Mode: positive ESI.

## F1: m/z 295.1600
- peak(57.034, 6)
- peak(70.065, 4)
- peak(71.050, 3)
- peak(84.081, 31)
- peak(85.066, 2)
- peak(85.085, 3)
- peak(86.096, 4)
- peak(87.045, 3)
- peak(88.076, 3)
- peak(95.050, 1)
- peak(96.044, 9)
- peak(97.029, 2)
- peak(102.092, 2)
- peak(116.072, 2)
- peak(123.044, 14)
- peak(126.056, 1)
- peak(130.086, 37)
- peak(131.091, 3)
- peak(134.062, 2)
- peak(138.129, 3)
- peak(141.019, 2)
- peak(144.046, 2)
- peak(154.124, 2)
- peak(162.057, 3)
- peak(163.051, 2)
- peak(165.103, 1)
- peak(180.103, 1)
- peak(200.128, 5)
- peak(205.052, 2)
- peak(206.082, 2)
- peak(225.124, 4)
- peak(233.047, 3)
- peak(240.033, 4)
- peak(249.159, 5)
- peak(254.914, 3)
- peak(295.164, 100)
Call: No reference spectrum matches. No confident formula. Low-mass fragments fit 102.092 C5H12NO+, 88.076 C4H10NO+, 87.045 C4H7O2+, 86.096 C5H12N+, 85.066 C5H9O+, 84.081 C5H10N+, 71.050 C4H7O+, 70.065 C4H8N+, 57.034 C3H5O+. Commonly read as 84.081 (lysine or pipecolate immonium), though other structures fit. Elutes at 33 s.

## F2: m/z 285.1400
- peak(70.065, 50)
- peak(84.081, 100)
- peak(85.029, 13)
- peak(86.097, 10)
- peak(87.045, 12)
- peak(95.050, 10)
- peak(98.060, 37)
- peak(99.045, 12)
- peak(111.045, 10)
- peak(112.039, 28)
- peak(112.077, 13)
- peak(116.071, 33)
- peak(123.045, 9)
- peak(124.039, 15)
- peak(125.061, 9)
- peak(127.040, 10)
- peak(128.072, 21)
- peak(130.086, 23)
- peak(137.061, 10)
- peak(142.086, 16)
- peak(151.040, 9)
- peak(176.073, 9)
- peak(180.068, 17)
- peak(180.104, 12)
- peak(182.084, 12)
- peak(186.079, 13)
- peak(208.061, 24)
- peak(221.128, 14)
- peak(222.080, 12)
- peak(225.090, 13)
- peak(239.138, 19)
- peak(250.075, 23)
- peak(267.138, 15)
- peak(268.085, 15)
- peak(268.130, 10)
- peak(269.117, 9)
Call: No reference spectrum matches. No confident formula. Low-mass fragments fit 86.097 C5H12N+, 85.029 C4H5O2+, 84.081 C5H10N+, 70.065 C4H8N+. Commonly read as 84.081 (lysine or pipecolate immonium), 70.065 (proline immonium), though other structures fit. Elutes at 28 s.

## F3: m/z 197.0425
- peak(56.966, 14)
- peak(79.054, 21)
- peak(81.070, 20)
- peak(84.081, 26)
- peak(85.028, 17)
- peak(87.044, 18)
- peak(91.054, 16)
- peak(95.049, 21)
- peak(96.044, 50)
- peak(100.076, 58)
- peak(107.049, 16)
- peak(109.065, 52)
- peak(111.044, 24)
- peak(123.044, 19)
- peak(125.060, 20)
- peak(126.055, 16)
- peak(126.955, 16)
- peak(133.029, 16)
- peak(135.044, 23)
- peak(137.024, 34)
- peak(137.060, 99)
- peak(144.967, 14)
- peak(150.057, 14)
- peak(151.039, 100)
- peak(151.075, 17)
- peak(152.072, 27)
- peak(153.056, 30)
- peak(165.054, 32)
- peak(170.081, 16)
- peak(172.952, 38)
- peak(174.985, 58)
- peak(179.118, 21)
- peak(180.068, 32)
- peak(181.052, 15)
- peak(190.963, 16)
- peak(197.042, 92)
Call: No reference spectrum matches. No confident formula. Low-mass fragments fit 125.060 C7H9O2+, 91.054 C7H7+, 87.044 C4H7O2+, 85.028 C4H5O2+. Commonly read as 91.054 (benzyl or tropylium), though other structures fit. Elutes at 29 s.

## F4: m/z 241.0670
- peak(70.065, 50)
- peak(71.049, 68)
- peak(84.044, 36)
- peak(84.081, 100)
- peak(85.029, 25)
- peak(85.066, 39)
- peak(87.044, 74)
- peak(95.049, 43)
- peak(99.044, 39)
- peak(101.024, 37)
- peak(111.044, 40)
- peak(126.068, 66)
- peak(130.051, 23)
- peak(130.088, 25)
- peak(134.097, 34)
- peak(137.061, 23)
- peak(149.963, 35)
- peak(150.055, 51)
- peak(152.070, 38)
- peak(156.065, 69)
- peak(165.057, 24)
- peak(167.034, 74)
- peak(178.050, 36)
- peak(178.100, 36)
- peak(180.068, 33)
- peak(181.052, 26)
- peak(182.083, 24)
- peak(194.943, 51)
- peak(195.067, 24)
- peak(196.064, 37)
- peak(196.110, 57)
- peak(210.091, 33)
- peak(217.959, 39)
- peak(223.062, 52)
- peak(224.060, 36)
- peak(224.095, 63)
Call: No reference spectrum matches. No confident formula. Low-mass fragments fit 87.044 C4H7O2+, 85.029 C4H5O2+. Elutes at 32 s.

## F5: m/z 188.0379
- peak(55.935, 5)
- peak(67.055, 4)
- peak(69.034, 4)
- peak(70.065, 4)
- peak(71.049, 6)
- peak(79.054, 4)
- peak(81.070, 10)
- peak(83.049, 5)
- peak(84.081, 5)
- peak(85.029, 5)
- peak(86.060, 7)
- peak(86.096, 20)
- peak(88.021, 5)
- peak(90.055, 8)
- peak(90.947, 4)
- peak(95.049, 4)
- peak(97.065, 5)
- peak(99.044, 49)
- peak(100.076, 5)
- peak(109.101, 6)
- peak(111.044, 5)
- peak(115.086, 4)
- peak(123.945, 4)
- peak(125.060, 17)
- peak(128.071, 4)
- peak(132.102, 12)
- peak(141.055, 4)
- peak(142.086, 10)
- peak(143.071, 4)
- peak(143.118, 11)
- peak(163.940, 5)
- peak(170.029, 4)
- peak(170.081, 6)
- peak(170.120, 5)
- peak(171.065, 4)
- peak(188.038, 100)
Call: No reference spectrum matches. No confident formula. Low-mass fragments fit 141.055 C7H9O3+, 90.055 C3H8NO2+, 86.060 C4H8NO+, 85.029 C4H5O2+, 84.081 C5H10N+, 81.070 C6H9+, 79.054 C6H7+, 70.065 C4H8N+, 69.034 C4H5O+, 67.055 C5H7+. Elutes at 30 s.

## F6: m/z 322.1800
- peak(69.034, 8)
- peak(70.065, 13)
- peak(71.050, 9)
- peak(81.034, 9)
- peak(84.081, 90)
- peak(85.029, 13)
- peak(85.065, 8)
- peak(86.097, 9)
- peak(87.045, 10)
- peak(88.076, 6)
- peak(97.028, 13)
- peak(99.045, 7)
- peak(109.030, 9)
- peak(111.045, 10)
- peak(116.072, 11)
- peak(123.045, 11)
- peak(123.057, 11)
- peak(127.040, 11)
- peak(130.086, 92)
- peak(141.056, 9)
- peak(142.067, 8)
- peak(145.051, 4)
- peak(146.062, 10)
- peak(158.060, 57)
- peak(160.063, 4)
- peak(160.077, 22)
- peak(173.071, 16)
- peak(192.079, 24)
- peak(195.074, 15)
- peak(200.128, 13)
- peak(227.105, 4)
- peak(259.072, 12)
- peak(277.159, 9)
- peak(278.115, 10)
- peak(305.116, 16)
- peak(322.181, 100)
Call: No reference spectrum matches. No confident formula. Low-mass fragments fit 99.045 C5H7O2+, 88.076 C4H10NO+, 87.045 C4H7O2+, 86.097 C5H12N+, 85.065 C5H9O+, 85.029 C4H5O2+, 84.081 C5H10N+, 81.034 C5H5O+, 71.050 C4H7O+, 70.065 C4H8N+, 69.034 C4H5O+. Commonly read as 84.081 (lysine or pipecolate immonium), though other structures fit. Elutes at 26 s.

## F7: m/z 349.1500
- peak(69.034, 8) "C4H5O+"
- peak(70.066, 22) "C4H8N+"
- peak(71.050, 7) "C4H7O+"
- peak(72.081, 7) "C4H10N+"
- peak(81.034, 16) "C5H5O+"
- peak(84.081, 77) "C5H10N+"
- peak(85.028, 30) "C4H5O2+"
- peak(86.097, 18) "C5H12N+"
- peak(87.045, 14) "C4H7O2+"
- peak(97.028, 29) "C5H5O2+"
- peak(109.077, 19)
- peak(111.045, 23)
- peak(115.040, 19)
- peak(116.072, 21)
- peak(120.082, 7)
- peak(122.061, 8)
- peak(123.045, 8) "C7H7O2+"
- peak(127.041, 25) "C9H5N+•"
- peak(128.072, 10)
- peak(130.086, 37) "C6H12NO2+"
- peak(134.061, 7)
- peak(139.039, 68) "C7H7O3+"
- peak(151.088, 8)
- peak(161.073, 27)
- peak(167.070, 41) "C9H11O3+"
- peak(171.065, 100) "C8H11O4+"
- peak(182.095, 7)
- peak(207.080, 8)
- peak(225.075, 34) "C11H13O5+"
- peak(248.152, 8)
- peak(269.106, 19)
- peak(303.144, 44) "C15H19N4O3+"
- peak(331.141, 33) "C16H19N4O4+"
- peak(332.119, 9)
- peak(332.166, 17)
- peak(349.151, 36) "C16H21N4O5+ (precursor)"
Call: Ion formula probably C16H21N4O5+. Confidence 0.83. Elutes at 28 s.

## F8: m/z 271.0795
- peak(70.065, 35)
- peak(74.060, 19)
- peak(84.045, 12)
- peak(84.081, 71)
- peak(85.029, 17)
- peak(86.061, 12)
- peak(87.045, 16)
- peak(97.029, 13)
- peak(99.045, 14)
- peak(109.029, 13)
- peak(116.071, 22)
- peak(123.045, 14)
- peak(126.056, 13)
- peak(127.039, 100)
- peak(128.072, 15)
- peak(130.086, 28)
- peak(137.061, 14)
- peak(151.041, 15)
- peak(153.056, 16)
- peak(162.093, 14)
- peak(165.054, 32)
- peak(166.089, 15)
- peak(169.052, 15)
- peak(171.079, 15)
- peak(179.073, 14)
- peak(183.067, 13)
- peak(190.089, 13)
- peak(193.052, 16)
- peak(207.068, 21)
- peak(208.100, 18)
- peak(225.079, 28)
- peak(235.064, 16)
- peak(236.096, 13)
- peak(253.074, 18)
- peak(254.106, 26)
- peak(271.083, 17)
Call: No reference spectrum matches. No confident formula. Low-mass fragments fit 116.071 C5H10NO2+, 109.029 C6H5O2+, 99.045 C5H7O2+, 97.029 C5H5O2+, 87.045 C4H7O2+, 86.061 C4H8NO+, 85.029 C4H5O2+, 84.081 C5H10N+, 84.045 C4H6NO+, 74.060 C3H8NO+, 70.065 C4H8N+. Commonly read as 84.081 (lysine or pipecolate immonium), 70.065 (proline immonium), though other structures fit. Elutes at 29 s.

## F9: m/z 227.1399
- peak(70.065, 41) "C4H8N+"
- peak(84.044, 8) "C4H6NO+"
- peak(84.081, 100) "C5H10N+"
- peak(85.085, 6)
- peak(90.948, 8)
- peak(95.049, 7) "C6H7O+"
- peak(98.060, 8) "C5H8NO+"
- peak(113.964, 22)
- peak(116.071, 14) "C5H10NO2+"
- peak(123.044, 6) "C7H7O2+"
- peak(126.055, 7) "C6H8NO2+"
- peak(128.951, 7)
- peak(131.974, 14)
- peak(136.076, 12) "C8H10NO+"
- peak(137.060, 6) "C8H9O2+"
- peak(141.055, 9) "C7H9O3+"
- peak(150.093, 9)
- peak(153.055, 7) "C8H9O3+"
- peak(163.940, 16)
- peak(164.070, 9) "C9H10NO2+"
- peak(167.034, 8)
- peak(167.070, 21) "C9H11O3+"
- peak(181.049, 76)
- peak(181.133, 36) "C10H17N2O+"
- peak(181.953, 12)
- peak(182.054, 11)
- peak(182.084, 12)
- peak(185.929, 7)
- peak(191.034, 10)
- peak(193.050, 7)
- peak(196.097, 28) "C10H14NO3+"
- peak(203.938, 13)
- peak(208.944, 10)
- peak(209.094, 11)
- peak(210.076, 10)
- peak(227.139, 23) "C11H19N2O3+ (precursor)"
Call: C11H19N2O3+; most likely C11H18N2O3 as [M+H]+. No structure assigned. Likely class: Carboxylic acids and derivatives. Confidence 0.82. Elutes at 31 s.

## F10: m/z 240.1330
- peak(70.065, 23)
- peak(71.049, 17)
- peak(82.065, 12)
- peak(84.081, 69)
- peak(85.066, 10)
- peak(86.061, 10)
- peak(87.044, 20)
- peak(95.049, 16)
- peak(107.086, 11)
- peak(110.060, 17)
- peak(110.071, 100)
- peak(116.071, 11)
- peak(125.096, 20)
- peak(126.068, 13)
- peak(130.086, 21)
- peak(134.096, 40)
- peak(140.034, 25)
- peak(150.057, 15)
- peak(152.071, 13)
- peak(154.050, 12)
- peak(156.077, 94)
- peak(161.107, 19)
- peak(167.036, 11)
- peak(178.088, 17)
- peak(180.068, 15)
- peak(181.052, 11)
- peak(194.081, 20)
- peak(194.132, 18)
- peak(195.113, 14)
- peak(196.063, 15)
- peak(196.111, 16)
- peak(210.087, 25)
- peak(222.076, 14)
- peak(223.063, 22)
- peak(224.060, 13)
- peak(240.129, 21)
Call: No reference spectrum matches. No confident formula. Precursor loses CH3NO to 195.113. Low-mass fragments fit 161.107 C10H13N2+, 152.071 C8H10NO2+, 140.034 C6H6NO3+, 134.096 C9H12N+, 125.096 C8H13O+, 116.071 C5H10NO2+, 107.086 C8H11+, 87.044 C4H7O2+, 86.061 C4H8NO+, 85.066 C5H9O+, 84.081 C5H10N+, 82.065 C5H8N+, 71.049 C4H7O+, 70.065 C4H8N+. Commonly read as 84.081 (lysine or pipecolate immonium), 70.065 (proline immonium), though other structures fit. Elutes at 29 s.

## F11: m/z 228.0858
- peak(70.065, 48) "C4H8N+"
- peak(84.044, 9) "C4H6NO+"
- peak(84.081, 100) "C5H10N+"
- peak(85.085, 8)
- peak(87.044, 13) "C4H7O2+"
- peak(93.071, 7) "C7H9+"
- peak(95.049, 8) "C6H7O+"
- peak(97.029, 7) "C5H5O2+"
- peak(98.060, 14) "C5H8NO+"
- peak(113.964, 12)
- peak(116.071, 9) "C5H10NO2+"
- peak(125.060, 9) "C7H9O2+"
- peak(136.076, 13) "C8H10NO+"
- peak(141.055, 8) "C7H9O3+"
- peak(142.050, 17) "C6H8NO3+"
- peak(142.086, 22) "C7H12NO2+"
- peak(149.061, 7)
- peak(151.039, 10) "C8H7O3+"
- peak(153.055, 16) "C8H9O3+"
- peak(163.942, 12)
- peak(164.070, 12) "C9H10NO2+"
- peak(165.054, 10) "C9H9O3+"
- peak(166.088, 7)
- peak(167.034, 11) "C8H7O4+"
- peak(167.070, 39) "C9H11O3+"
- peak(168.075, 7)
- peak(170.059, 12)
- peak(177.055, 15)
- peak(181.050, 15) "C9H9O4+"
- peak(181.134, 35)
- peak(182.084, 22)
- peak(184.063, 14)
- peak(193.052, 10)
- peak(197.045, 15) "C9H9O5+"
- peak(210.076, 25) "C10H12NO4+"
- peak(228.086, 74) "C10H14NO5+ (precursor)"
Call: Ion formula probably C10H14NO5+. Confidence 0.79. Elutes at 28 s.

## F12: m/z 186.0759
- peak(55.935, 13)
- peak(84.044, 19) "C4H6NO+"
- peak(84.081, 7) "C5H10N+"
- peak(84.960, 7)
- peak(85.028, 7) "C4H5O2+"
- peak(86.060, 8) "C4H8NO+"
- peak(88.021, 12)
- peak(90.947, 8)
- peak(95.049, 9) "C6H7O+"
- peak(97.065, 8) "C6H9O+"
- peak(98.060, 10) "C5H8NO+"
- peak(99.044, 12) "C5H7O2+"
- peak(105.935, 12)
- peak(109.101, 8)
- peak(111.044, 6) "C6H7O2+"
- peak(112.076, 24) "C6H10NO+"
- peak(113.060, 10) "C6H9O2+"
- peak(123.044, 8) "C7H7O2+"
- peak(123.945, 16)
- peak(126.055, 13) "C6H8NO2+"
- peak(128.071, 10) "C6H10NO2+"
- peak(128.951, 17)
- peak(130.050, 11) "C5H8NO3+"
- peak(140.071, 100) "C7H10NO2+"
- peak(140.109, 10)
- peak(141.055, 25) "C7H9O3+"
- peak(141.074, 9)
- peak(142.051, 7)
- peak(142.086, 11) "C7H12NO2+"
- peak(142.123, 9)
- peak(146.961, 14)
- peak(153.054, 6)
- peak(163.940, 20)
- peak(170.081, 19)
- peak(181.951, 11)
- peak(186.078, 18)
Call: The ion is C8H12NO4+. This scan alone may not settle the call. Confidence 0.97. Elutes at 25 s.

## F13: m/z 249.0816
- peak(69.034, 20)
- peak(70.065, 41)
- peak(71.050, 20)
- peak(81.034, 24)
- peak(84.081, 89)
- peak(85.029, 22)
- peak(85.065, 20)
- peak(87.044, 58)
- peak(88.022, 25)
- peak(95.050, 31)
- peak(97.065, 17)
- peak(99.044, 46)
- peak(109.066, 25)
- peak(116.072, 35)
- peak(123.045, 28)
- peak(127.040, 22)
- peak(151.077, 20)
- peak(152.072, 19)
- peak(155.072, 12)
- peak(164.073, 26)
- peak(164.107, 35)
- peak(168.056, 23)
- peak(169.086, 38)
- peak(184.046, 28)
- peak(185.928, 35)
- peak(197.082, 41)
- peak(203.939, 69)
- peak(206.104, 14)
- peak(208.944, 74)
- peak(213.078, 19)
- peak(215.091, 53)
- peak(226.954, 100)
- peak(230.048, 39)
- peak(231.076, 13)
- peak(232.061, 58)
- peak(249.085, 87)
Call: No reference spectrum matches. No confident formula. Low-mass fragments fit 97.065 C6H9O+, 95.050 C6H7O+, 85.065 C5H9O+, 85.029 C4H5O2+, 81.034 C5H5O+, 71.050 C4H7O+, 70.065 C4H8N+, 69.034 C4H5O+. Commonly read as 70.065 (proline immonium), though other structures fit. Elutes at 29 s.

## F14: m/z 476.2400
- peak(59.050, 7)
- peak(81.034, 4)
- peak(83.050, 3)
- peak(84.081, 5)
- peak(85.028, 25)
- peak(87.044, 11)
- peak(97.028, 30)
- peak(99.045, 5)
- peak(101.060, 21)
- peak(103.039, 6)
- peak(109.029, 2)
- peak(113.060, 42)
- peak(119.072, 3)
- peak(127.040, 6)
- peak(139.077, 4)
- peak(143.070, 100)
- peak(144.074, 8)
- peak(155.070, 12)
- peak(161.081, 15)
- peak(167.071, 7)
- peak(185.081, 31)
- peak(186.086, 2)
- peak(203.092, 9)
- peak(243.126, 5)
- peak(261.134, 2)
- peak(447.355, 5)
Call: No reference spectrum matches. No confident formula. Low-mass fragments fit 103.039 C4H7O3+, 99.045 C5H7O2+, 87.044 C4H7O2+, 85.028 C4H5O2+, 59.050 C3H7O+. Elutes at 27 s.

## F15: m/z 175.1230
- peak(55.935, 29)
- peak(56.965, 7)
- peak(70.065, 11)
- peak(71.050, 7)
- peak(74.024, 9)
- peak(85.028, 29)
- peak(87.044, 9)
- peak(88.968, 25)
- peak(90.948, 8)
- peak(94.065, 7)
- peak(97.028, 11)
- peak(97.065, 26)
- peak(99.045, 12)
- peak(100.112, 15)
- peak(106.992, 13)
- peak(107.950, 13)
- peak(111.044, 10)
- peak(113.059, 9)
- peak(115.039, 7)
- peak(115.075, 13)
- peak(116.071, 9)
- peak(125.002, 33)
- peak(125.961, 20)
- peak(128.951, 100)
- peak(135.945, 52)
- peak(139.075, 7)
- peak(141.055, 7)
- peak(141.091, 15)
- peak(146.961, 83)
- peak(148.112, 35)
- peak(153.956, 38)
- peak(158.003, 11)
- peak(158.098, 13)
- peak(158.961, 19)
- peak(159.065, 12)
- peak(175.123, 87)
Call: Ion formula probably C11H15N2+. May be an in-source fragment. Some main peaks are unassigned, so the spectrum may be mixed. Elutes at 32 s.

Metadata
Organism or sample type: Homo sapiens
Mass spectrometer: Q Exactive
Preparation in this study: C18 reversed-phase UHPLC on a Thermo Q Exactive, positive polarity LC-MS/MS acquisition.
Method: C18 RP-UHPLC, positive mode, Q Exactive
Material: feces
Dataset: ONR HumanStudy
Tags: Sleep
MassIVE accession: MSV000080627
